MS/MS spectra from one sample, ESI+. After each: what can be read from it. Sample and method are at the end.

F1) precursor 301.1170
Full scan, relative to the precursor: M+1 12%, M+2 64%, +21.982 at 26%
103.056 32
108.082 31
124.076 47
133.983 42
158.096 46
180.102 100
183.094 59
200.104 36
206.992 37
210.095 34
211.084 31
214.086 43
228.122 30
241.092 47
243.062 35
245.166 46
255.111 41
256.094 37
Best ion formula, uncertain: C16H17N2O4+. This scan alone may not settle the call. RT = 4.2 min Energy setting: 15.

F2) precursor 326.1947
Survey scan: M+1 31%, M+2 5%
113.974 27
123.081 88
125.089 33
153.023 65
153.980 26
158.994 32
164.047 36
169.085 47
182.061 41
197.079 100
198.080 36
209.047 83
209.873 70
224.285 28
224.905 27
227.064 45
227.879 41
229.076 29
Fragments with one fitting formula: 123.081 C8H11O+. RT = 4.3 min Energy setting: 15.

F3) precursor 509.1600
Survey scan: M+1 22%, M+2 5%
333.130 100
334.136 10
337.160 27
Best ion formula, uncertain: C22H30NaO12+. This scan alone may not settle the call. RT = 4.3 min Energy setting: 15.
Peak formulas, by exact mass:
- 337.160: C16H26NaO6+
- 333.130: C16H22NaO6+

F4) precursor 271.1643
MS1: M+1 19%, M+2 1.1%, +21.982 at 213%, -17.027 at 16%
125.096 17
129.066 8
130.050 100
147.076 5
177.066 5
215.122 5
C13H23N2O4+; most likely C13H22N2O4 as [M+H]+. No structure assigned. Class: Carboxylic acids and derivatives. RT = 4.4 min Energy setting: 15.
Peak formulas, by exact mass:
- 147.076: C5H11N2O3+
- 130.050: C5H8NO3+
- 129.066: C5H9N2O2+
- 125.096: C8H13O+

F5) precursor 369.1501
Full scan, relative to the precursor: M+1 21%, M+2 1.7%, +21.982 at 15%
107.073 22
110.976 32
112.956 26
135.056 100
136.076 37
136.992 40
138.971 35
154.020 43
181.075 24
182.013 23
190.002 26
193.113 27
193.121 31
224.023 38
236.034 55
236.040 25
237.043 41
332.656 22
Best ion formula, uncertain: C16H26NaO8+. This scan alone may not settle the call. Much of the strong signal is not assigned to this ion. RT = 4.4 min Energy setting: 15.

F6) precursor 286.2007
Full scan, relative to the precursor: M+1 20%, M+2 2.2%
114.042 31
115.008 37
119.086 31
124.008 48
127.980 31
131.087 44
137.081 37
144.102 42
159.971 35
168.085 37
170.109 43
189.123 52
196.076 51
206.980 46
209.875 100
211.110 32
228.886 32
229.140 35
Best ion formula, uncertain: C15H28NO4+. This spectrum alone may not be enough to confirm it. Much of the strong signal is not assigned to this ion. RT = 4.4 min Energy setting: 15.

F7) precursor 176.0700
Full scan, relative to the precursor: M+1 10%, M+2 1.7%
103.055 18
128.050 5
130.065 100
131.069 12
Tentatively Indole-3-acetic acid, O=C(O)Cc1c[nH]c2ccccc12 (C10H9NO2, [M+H]+). Class: Indoles and derivatives. RT = 4.5 min Energy setting: 15.
Possible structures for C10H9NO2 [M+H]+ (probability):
- 56% Indole-3-acetic acid, O=C(O)Cc1c[nH]c2ccccc12
- 44% not listed
Peak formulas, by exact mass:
- 130.065: C9H8N+
- 128.050: C9H6N+
- 103.055: C8H7+

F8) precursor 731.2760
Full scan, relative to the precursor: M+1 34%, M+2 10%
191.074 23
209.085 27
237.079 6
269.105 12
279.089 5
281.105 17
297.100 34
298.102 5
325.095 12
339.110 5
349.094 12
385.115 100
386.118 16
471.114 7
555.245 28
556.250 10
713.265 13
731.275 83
Neutral losses: H2O to 713.265, C6H8O6 to 555.245. Tentative formulas, best first: C34H43N4O14+ 0.14. RT = 4.5 min Energy setting: 15.

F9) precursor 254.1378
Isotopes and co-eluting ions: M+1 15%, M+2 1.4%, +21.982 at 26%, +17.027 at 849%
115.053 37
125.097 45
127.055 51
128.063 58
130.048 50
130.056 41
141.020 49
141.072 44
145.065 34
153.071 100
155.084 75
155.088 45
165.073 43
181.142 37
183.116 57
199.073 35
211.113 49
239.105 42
The ion is C13H20NO4+. Another ion of the same compound would help confirm this. Much of the strong signal is not assigned to this ion. RT = 4.5 min Energy setting: 15.

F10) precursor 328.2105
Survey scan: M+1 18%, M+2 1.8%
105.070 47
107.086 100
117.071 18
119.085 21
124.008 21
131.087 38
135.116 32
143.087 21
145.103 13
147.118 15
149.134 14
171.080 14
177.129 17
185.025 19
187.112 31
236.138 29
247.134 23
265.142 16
Best ion formula, uncertain: C17H30NO5+. RT = 4.5 min Energy setting: 15.
Peak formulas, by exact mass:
- 265.142: C15H21O4+
- 247.134: C15H19O3+
- 171.080: C12H11O+
- 147.118: C11H15+
- 145.103: C11H13+
- 143.087: C11H11+
- 135.116: C10H15+
- 131.087: C10H11+
- 119.085: C9H11+
- 117.071: C9H9+
- 107.086: C8H11+
- 105.070: C8H9+

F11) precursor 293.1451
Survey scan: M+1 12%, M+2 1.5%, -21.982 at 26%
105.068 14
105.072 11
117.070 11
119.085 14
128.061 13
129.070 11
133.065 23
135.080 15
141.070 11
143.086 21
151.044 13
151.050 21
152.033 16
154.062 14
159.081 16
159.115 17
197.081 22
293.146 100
Best ion formula, uncertain: C13H22N2NaO4+. Another ion of the same compound would help confirm this. RT = 4.6 min Energy setting: 15.
Peak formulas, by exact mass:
- 293.146: precursor
- 197.081: C10H13O4+
- 159.081: C11H11O+
- 152.033: C5H7NNaO3+
- 151.050: C7H7N2O2+
- 143.086: C11H11+
- 141.070: C11H9+
- 135.080: C9H11O+
- 133.065: C9H9O+
- 129.070: C10H9+
- 119.085: C9H11+
- 117.070: C9H9+

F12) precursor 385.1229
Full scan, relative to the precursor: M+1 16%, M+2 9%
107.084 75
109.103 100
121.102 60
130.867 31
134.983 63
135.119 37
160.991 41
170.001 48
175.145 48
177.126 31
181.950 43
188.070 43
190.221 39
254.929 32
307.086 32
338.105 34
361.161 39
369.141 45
Fragments with one fitting formula: 121.102 C9H13+. RT = 4.6 min Energy setting: 15.

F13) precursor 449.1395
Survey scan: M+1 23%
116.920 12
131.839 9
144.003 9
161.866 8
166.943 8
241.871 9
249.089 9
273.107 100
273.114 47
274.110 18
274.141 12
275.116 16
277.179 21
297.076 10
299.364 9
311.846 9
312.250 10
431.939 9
Neutral losses: C6H8O6 to 273.107. RT = 4.6 min Energy setting: 15.

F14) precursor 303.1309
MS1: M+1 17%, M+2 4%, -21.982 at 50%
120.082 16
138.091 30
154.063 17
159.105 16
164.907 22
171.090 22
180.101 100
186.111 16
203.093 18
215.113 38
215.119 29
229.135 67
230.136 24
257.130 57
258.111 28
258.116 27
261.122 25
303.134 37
C14H20N2NaO4+; most likely C14H20N2O4 as [M+Na]+. No structure assigned. Another ion of the same compound would help confirm this. RT = 4.7 min Energy setting: 15.
Peak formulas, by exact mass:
- 303.134: precursor
- 261.122: C12H18N2NaO3+
- 258.111: C13H17NNaO3+
- 229.135: C14H17N2O+
- 215.119: C13H15N2O+
- 171.090: C9H12N2Na+
- 154.063: C9H9NNa+
- 138.091: C8H12NO+
- 120.082: C8H10N+

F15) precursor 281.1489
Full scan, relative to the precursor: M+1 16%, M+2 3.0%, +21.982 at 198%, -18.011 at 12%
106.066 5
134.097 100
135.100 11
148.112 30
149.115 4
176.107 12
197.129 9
C14H21N2O4+; most likely C14H20N2O4 as [M+H]+. No structure assigned. RT = 4.7 min Energy setting: 15.
Possible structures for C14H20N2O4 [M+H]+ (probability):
- 17% CC(=O)NC(CCCCn1c(C)ccc1C=O)C(=O)O (in silico)
- 83% not listed
Peak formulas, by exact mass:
- 197.129: C10H17N2O2+
- 176.107: C11H14NO+
- 148.112: C10H14N+
- 134.097: C9H12N+
- 106.066: C7H8N+

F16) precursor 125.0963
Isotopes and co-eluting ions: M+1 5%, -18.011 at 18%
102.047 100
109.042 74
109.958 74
Best ion formula, uncertain: C8H13O+. Another ion of the same compound would help confirm this. Much of the strong signal is not assigned to this ion. RT = 4.7 min Energy setting: 15.

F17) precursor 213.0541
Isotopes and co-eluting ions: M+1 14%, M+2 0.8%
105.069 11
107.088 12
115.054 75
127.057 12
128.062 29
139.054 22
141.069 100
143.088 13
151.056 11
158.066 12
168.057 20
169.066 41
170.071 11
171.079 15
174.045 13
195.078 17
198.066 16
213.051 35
Tentatively urolithin B, O=c1oc2cc(O)ccc2c2ccccc12 (C13H8O3, [M+H]+). RT = 4.8 min Energy setting: 15.
Possible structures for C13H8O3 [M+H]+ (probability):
- 62% urolithin B, O=c1oc2cc(O)ccc2c2ccccc12
- 8% 5-(2-phenylethynyl)furan-2-carboxylic acid, O=C(O)c1ccc(C#Cc2ccccc2)o1
- 5% 2H-benzo[f]isochromene-4,9-dione, O=C1C=Cc2ccc3c(c2=C1)=CCOC3=O
- 25% not listed
Peak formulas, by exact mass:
- 169.066: C12H9O+
- 141.069: C11H9+
- 139.054: C11H7+
- 115.054: C9H7+

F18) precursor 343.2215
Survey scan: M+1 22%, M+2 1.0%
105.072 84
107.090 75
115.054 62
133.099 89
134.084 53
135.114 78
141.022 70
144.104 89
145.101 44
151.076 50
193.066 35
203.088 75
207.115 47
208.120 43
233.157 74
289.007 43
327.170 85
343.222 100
Fragments with one fitting formula: 145.101 C11H13+. RT = 4.8 min Energy setting: 15.

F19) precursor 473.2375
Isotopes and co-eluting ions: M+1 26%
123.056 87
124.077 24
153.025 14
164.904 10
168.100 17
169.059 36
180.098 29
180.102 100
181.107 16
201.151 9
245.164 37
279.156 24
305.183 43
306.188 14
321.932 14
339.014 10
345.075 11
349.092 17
Fragments with one fitting formula: 124.077 C7H10NO+. RT = 4.8 min Energy setting: 15.

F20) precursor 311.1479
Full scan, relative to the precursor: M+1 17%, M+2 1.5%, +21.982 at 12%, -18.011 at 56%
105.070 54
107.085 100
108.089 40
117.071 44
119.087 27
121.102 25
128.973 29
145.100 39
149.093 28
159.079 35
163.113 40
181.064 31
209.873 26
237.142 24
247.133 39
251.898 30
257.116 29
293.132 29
Best ion formula, uncertain: C16H23O6+. RT = 4.8 min Energy setting: 15.
Peak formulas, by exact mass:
- 257.116: C16H17O3+
- 247.133: C15H19O3+
- 181.064: C13H9O+
- 163.113: C11H15O+
- 145.100: C11H13+
- 121.102: C9H13+
- 119.087: C9H11+
- 117.071: C9H9+
- 107.085: C8H11+
- 105.070: C8H9+

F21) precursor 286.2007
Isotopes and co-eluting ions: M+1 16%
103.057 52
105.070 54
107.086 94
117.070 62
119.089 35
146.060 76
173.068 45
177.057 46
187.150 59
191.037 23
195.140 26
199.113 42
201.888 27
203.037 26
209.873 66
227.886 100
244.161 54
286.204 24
Best ion formula, uncertain: C15H28NO4+. Much of the strong signal is not assigned to this ion. RT = 4.9 min Energy setting: 15.

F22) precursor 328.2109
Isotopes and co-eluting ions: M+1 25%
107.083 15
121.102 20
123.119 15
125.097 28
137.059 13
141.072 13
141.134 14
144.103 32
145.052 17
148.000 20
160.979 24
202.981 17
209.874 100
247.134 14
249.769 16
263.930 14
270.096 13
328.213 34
Best ion formula, uncertain: C17H30NO5+. This spectrum alone may not be enough to confirm it. Much of the strong signal is not assigned to this ion. RT = 4.9 min Energy setting: 15.

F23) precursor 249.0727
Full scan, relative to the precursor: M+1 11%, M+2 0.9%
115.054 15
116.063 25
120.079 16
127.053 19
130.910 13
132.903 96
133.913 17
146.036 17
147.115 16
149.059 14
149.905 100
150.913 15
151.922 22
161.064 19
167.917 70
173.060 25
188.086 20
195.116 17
No confident match or formula. RT = 5.0 min Energy setting: 15.

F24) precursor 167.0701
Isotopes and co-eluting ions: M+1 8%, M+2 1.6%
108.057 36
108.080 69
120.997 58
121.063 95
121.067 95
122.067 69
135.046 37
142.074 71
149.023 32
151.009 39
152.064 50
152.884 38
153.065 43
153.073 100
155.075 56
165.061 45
The ion is C9H11O3+. This scan alone may not settle the call. Much of the strong signal is not assigned to this ion. RT = 5.0 min Energy setting: 15.

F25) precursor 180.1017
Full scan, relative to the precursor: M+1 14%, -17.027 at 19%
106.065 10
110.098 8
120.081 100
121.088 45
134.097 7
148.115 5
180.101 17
C10H14NO2+; most likely C10H13NO2 as [M+H]+. No structure assigned. Class: Pyridines and derivatives. RT = 5.0 min Energy setting: 15.
Peak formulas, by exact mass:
- 180.101: precursor
- 134.097: C9H12N+
- 120.081: C8H10N+
- 106.065: C7H8N+

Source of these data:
Acquired on: Waters SYNAPT G2-S
